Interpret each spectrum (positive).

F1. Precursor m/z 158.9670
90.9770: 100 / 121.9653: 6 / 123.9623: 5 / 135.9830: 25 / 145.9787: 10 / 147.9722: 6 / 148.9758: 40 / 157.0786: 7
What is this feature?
Likely inorganic or metal-containing ion. Confidence 0.80. Retention time: 609 s.

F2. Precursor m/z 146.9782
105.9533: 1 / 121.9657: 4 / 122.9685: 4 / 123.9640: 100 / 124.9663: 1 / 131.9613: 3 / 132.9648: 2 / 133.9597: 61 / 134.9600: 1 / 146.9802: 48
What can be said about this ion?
Likely inorganic or metal-containing ion. Confidence 0.80. Retention time: 607 s.

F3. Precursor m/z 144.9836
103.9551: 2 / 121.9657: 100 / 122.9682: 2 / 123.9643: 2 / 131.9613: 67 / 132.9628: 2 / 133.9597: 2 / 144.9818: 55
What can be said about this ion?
Ion formula probably C5H2N2NaS+. This scan alone may not settle the call. Much of the strong signal is not assigned to this ion. Retention time: 606 s.

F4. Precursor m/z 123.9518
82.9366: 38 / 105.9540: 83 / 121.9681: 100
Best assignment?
Likely inorganic or metal-containing ion. This scan alone may not settle the call. Confidence 0.61. Retention time: 605 s.

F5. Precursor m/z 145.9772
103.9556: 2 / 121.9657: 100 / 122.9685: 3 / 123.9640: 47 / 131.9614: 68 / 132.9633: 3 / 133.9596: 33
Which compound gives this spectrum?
Likely inorganic or metal-containing ion. Confidence 0.80. Retention time: 609 s.

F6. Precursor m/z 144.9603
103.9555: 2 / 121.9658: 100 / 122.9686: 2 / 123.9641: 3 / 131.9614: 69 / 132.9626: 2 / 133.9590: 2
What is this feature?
Likely inorganic or metal-containing ion. Confidence 0.80. Retention time: 602 s.

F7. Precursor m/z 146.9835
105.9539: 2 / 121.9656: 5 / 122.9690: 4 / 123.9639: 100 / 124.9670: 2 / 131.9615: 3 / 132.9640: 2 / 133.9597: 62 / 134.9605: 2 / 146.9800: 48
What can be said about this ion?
Likely inorganic or metal-containing ion. Confidence 0.80. Retention time: 601 s.

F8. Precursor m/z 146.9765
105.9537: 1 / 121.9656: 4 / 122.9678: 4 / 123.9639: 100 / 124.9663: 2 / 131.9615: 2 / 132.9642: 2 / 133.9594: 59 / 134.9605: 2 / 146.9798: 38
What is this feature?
Likely inorganic or metal-containing ion. Confidence 0.80. Retention time: 604 s.

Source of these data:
Acquired on: maXis
Study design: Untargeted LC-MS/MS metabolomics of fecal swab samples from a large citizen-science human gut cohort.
Run type: blank
Title: AmericanGut3K dataset
